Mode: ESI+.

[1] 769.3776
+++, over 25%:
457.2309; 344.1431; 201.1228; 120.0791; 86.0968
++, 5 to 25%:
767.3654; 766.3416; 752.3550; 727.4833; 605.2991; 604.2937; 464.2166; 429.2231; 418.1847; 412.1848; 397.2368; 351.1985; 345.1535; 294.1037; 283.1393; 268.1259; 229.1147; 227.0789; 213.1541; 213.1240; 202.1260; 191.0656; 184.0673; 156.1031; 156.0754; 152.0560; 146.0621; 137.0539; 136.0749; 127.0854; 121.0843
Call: Fragments with one fitting formula: 156.1031 C8H14NO2+, 86.0968 C5H12N+. Retention time: 3.0 min.

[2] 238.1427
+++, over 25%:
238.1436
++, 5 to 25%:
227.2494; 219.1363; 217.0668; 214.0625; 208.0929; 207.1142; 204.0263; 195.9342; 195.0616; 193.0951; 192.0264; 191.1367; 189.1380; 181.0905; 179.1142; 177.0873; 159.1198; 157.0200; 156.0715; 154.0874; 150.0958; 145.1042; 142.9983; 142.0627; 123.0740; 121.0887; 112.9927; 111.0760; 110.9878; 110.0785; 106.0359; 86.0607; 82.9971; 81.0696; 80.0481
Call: Composition C11H21NNaO3+; not identified further. Another ion of the same compound would help confirm this. Retention time: 3.1 min.

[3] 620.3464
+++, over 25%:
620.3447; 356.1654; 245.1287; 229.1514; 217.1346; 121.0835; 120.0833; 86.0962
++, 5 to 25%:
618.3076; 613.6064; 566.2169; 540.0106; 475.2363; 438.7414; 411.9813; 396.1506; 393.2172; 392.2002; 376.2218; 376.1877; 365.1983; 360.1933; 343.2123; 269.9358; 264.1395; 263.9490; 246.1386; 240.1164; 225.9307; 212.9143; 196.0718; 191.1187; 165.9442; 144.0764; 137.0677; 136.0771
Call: Fragments with one fitting formula: 144.0764 C5H10N3O2+, 86.0962 C5H12N+. Retention time: 3.1 min.

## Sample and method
Sample origin: Eggerthella sinensis
Instrument: maXis
Preparation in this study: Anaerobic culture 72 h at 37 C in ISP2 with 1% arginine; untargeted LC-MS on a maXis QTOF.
Setting: anaerobic, 37 C
Strain: DSM16107
Method: maXis
Time: 72 h
Medium: ISP2 with 1% arginine
Study: UCSF E lenta cultures of 30 isolates
